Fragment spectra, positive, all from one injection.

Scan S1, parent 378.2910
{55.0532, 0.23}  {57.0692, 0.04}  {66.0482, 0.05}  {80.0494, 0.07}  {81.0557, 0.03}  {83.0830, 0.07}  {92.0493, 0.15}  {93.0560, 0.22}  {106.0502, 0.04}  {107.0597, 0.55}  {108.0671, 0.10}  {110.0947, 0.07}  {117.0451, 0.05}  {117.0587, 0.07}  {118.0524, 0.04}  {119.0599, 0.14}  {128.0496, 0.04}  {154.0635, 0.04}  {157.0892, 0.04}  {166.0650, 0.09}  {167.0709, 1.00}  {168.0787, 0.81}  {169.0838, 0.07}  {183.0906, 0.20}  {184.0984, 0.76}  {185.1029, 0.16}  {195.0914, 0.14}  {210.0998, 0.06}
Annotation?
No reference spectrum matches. No confident formula. Fragments with one fitting formula: 92.0493 C6H6N+, 80.0494 C5H6N+, 55.0532 C4H7+. Elutes at 144 s.

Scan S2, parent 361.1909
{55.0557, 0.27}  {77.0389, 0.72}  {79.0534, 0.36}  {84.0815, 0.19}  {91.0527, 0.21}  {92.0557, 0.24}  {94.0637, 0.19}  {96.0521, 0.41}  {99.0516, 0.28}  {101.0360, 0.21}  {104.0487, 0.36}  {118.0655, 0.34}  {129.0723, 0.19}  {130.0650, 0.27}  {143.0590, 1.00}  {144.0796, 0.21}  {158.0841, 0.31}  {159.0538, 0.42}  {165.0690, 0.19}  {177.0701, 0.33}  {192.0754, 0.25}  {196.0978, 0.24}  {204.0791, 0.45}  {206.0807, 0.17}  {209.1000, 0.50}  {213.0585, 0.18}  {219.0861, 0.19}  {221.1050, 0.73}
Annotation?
Ion formula probably C21H26N2NaO2+. Another ion of the same compound would help confirm this. Elutes at 152 s.
Peaks:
- 55.0557 = C4H7+
- 77.0389 = C6H5+
- 79.0534 = C6H7+
- 84.0815 = C5H10N+
- 99.0516 = C2H8N2NaO+
- 104.0487 = C7H6N+
- 118.0655 = C8H8N+
- 130.0650 = C9H8N+
- 144.0796 = C10H10N+
- 165.0690 = C13H9+
- 177.0701 = C14H9+

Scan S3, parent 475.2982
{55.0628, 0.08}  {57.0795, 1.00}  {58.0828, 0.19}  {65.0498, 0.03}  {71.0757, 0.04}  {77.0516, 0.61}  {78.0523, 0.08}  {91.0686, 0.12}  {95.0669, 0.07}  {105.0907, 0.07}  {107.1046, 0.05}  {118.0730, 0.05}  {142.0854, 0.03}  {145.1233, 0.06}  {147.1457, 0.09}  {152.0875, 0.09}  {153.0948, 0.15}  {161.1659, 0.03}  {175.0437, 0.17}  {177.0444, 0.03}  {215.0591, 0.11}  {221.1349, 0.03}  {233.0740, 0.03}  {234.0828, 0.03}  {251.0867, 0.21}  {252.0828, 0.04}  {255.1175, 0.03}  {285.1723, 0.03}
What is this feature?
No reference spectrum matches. No confident formula. Fragments with one fitting formula: 145.1233 C8H17O2+, 105.0907 C5H13O2+. Elutes at 150 s.

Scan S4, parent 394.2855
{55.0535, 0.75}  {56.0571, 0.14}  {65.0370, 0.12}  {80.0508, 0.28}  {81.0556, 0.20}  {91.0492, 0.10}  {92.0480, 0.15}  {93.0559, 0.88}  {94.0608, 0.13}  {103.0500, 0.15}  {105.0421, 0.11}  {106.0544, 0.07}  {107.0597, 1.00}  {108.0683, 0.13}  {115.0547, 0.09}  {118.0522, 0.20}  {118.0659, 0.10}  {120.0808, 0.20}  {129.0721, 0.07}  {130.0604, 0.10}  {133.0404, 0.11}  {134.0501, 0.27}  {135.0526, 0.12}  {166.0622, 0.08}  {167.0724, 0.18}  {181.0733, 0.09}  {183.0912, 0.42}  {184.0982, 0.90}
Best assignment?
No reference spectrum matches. No confident formula. Fragments with one fitting formula: 120.0808 C8H10N+, 115.0547 C9H7+, 80.0508 C5H6N+, 55.0535 C4H7+. Possible markers: 120.0808 (phenylalanine immonium). Elutes at 160 s.

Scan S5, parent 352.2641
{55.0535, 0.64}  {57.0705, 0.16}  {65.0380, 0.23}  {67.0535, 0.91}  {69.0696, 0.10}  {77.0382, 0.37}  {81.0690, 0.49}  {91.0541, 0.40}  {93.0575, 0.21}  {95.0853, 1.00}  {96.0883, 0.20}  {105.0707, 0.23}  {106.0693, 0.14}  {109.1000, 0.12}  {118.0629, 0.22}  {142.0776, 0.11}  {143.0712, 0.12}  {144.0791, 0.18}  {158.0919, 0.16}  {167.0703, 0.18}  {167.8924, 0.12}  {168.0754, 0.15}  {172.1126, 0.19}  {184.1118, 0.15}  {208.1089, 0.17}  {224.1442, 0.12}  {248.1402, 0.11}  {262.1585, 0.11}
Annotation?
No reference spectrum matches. Formula candidates: C21H38NOS+ 0.21. Fragments with one fitting formula: 91.0541 C7H7+, 69.0696 C5H9+, 57.0705 C4H9+, 55.0535 C4H7+. Possible markers: 91.0541 (benzyl or tropylium). Elutes at 158 s.

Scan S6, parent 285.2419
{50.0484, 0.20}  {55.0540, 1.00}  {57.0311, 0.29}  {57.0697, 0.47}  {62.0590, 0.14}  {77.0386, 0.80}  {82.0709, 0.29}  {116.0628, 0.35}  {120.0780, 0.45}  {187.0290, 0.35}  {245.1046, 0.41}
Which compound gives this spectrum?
Ion C17H33O3+, likely [M+H]+ of C17H32O3; structure open. A better scan would help confirm this. Elutes at 153 s.
Peaks:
- 55.0540 = C4H7+
- 57.0697 = C4H9+
- 77.0386 = C6H5+

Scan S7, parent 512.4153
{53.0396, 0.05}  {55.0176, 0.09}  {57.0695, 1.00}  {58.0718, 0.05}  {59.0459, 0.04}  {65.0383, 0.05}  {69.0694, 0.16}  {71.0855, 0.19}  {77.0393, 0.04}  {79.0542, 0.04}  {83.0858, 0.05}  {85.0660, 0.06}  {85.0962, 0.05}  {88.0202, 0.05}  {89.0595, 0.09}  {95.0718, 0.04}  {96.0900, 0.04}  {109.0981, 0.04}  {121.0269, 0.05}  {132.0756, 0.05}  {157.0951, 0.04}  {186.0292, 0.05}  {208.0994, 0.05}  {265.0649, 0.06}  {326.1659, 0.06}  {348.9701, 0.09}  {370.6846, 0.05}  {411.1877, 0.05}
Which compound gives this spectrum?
Ion C26H58NO8+, likely [M+NH4]+ of C26H54O8; structure open. Elutes at 154 s.
Peaks:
- 53.0396 = C4H5+
- 55.0176 = C3H3O+
- 57.0695 = C4H9+
- 65.0383 = C5H5+
- 69.0694 = C5H9+
- 71.0855 = C5H11+
- 79.0542 = C6H7+
- 83.0858 = C6H11+
- 85.0660 = C5H9O+
- 89.0595 = C4H9O2+
- 121.0269 = C7H5O2+
Candidates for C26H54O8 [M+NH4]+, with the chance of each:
- Dodecylheptaglycol, CCCCCCCCCCCCOCCOCCOCCOCCOCCOCCOCCO (48%)
- none of these (52%)

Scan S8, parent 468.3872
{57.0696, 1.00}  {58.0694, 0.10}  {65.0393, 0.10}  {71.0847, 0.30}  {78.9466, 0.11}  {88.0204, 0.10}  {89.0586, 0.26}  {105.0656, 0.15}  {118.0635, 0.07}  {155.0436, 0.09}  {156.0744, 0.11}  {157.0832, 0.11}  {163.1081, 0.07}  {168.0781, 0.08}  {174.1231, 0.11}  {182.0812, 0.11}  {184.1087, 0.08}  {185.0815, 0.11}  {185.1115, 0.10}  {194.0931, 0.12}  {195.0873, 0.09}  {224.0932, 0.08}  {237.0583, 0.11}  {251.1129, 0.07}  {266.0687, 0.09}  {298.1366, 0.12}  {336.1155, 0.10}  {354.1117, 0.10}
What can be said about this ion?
Ion formula probably C24H54NO7+. Elutes at 154 s.
Peaks:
- 57.0696 = C4H9+
- 65.0393 = C5H5+
- 71.0847 = C5H11+
- 185.0815 = C9H13O4+
- 195.0873 = C7H15O6+
Candidates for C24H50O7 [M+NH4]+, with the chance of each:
- Hexaethylene glycol monododecyl ether, CCCCCCCCCCCCOCCOCCOCCOCCOCCOCCO (38%)
- none of these (62%)

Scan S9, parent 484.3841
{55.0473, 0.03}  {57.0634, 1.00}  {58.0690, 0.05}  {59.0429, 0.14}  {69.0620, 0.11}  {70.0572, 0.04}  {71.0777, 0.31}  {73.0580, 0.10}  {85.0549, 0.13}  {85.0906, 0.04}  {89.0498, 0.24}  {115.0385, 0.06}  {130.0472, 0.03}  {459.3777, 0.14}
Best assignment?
Ion formula C24H54NO8+; adduct and structure open. A better scan would help confirm this. Some main peaks are unassigned, so the spectrum may be mixed. Elutes at 140 s.

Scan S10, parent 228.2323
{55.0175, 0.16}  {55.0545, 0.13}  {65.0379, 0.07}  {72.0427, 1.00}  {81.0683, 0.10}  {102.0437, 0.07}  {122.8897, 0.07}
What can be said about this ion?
Ion C14H30NO+, likely [M+H]+ of C14H29NO; structure open. A better scan would help confirm this. Elutes at 160 s.
Peaks:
- 55.0175 = C3H3O+
- 55.0545 = C4H7+
- 65.0379 = C5H5+
- 72.0427 = C3H6NO+
- 81.0683 = C6H9+

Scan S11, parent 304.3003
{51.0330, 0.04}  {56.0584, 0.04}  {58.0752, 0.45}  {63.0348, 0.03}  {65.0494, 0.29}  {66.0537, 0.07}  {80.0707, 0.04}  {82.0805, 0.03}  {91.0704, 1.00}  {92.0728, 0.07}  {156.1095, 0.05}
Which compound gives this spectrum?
Ion formula C21H38N+; adduct and structure open. Some main peaks are unassigned, so the spectrum may be mixed. Elutes at 150 s.

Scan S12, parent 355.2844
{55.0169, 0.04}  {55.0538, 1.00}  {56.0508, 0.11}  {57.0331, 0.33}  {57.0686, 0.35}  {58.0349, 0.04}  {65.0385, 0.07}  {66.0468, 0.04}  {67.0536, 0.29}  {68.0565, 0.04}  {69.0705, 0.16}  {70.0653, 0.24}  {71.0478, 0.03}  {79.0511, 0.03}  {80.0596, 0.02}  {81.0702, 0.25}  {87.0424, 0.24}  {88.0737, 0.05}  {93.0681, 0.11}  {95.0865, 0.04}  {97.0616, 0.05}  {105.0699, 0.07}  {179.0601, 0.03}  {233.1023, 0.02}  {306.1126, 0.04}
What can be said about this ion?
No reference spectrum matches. No confident formula. Fragments with one fitting formula: 105.0699 C8H9+, 87.0424 C4H7O2+, 81.0702 C6H9+, 70.0653 C4H8N+, 69.0705 C5H9+, 65.0385 C5H5+, 57.0686 C4H9+, 57.0331 C3H5O+, 56.0508 C3H6N+, 55.0538 C4H7+. Possible markers: 70.0653 (proline immonium). Elutes at 146 s.

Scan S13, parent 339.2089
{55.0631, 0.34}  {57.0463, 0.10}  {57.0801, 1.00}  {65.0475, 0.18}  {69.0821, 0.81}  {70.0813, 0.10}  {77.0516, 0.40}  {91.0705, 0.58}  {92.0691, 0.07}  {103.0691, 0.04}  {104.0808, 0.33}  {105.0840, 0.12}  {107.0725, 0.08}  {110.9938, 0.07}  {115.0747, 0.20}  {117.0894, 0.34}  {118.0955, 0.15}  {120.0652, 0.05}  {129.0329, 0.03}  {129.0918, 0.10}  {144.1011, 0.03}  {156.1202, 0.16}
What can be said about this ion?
Ion formula probably C21H27N2O2+. A better scan would help confirm this. Some main peaks are unassigned, so the spectrum may be mixed. Elutes at 151 s.

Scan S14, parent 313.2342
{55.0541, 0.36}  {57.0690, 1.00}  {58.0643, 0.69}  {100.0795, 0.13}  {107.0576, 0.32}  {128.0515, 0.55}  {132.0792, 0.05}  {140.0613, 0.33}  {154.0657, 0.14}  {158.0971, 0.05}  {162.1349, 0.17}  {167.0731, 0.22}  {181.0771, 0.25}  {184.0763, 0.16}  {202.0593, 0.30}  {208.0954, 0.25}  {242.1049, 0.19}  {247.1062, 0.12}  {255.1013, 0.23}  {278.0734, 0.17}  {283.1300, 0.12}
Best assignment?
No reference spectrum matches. No confident formula. Fragments with one fitting formula: 58.0643 C3H8N+, 57.0690 C4H9+, 55.0541 C4H7+. Elutes at 143 s.

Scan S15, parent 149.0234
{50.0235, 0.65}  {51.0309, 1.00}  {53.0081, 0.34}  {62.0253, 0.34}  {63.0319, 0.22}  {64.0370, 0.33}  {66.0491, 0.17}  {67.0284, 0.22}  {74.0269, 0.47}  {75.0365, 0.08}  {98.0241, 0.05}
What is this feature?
Ion formula probably C8H5O3+. Some main peaks are unassigned, so the spectrum may be mixed. Elutes at 149 s.

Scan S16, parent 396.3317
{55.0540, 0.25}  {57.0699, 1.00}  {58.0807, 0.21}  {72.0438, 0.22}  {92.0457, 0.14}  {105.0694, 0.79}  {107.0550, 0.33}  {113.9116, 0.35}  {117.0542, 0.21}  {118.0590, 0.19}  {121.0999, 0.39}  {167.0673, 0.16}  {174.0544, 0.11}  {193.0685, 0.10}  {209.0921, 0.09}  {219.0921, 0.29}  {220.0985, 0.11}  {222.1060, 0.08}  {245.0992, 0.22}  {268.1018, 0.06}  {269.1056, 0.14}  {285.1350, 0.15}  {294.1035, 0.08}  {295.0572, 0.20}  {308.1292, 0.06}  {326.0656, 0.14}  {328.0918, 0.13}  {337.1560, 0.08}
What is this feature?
Ion formula probably C20H46NO6+. A better scan would help confirm this. Elutes at 142 s.
Peaks:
- 55.0540 = C4H7+
- 57.0699 = C4H9+
- 105.0694 = C8H9+
- 117.0542 = C5H9O3+
- 121.0999 = C9H13+

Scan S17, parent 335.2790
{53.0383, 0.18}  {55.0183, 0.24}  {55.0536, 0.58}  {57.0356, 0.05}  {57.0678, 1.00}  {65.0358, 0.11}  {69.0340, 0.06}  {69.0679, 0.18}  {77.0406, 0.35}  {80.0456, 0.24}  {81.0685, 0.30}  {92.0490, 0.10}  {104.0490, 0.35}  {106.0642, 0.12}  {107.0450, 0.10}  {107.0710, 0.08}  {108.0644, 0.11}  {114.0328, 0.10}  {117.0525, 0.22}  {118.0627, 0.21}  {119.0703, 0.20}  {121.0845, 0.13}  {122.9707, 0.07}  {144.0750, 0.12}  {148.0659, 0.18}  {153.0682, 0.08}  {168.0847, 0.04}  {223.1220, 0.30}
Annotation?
Ion formula C18H39O5+; adduct and structure open. A better scan would help confirm this. Some main peaks are unassigned, so the spectrum may be mixed. Elutes at 143 s.

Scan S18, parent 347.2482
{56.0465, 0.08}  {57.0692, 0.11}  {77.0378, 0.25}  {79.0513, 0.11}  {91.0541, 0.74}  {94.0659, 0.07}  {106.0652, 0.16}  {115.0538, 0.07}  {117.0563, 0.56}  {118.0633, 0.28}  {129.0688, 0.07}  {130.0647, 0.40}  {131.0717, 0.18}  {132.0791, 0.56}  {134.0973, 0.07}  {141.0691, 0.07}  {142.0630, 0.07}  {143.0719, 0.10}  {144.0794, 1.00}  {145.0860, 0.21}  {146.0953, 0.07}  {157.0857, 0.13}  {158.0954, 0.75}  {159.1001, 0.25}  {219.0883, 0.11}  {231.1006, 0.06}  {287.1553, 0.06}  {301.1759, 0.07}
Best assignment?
Ion formula probably C24H31N2+. Elutes at 148 s.
Peaks:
- 57.0692 = C4H9+
- 77.0378 = C6H5+
- 91.0541 = C7H7+
- 94.0659 = C6H8N+
- 106.0652 = C7H8N+
- 115.0538 = C9H7+
- 118.0633 = C8H8N+
- 129.0688 = C10H9+
- 130.0647 = C9H8N+
- 132.0791 = C9H10N+
- 134.0973 = C9H12N+
- 141.0691 = C11H9+
- 144.0794 = C10H10N+
- 146.0953 = C10H12N+
- 158.0954 = C11H12N+
Candidates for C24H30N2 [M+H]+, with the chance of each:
- CC1=CC(C)(C)Nc2ccc(C3(C)CC(C)(C)Nc4ccccc43)cc21 (16%)
- none of these (84%)

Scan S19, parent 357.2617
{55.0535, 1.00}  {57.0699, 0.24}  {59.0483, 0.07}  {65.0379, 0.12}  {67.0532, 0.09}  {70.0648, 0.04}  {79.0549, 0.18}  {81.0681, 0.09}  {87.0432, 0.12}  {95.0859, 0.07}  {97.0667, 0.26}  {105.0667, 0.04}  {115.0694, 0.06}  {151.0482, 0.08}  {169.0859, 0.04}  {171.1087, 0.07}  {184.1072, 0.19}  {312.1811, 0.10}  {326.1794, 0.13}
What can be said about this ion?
Ion formula probably C20H37O5+. Elutes at 142 s.
Peaks:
- 55.0535 = C4H7+
- 57.0699 = C4H9+
- 59.0483 = C3H7O+
- 65.0379 = C5H5+
- 67.0532 = C5H7+
- 79.0549 = C6H7+
- 81.0681 = C6H9+
- 87.0432 = C4H7O2+
- 95.0859 = C7H11+
- 169.0859 = C9H13O3+

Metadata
Organism: Antarctic bacteria
Acquired on: Agilent QTOF
Medium: ES
Title: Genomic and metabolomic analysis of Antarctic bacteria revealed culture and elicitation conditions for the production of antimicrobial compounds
Keywords: Metabolome, Antarctic, Bacteria
Accession: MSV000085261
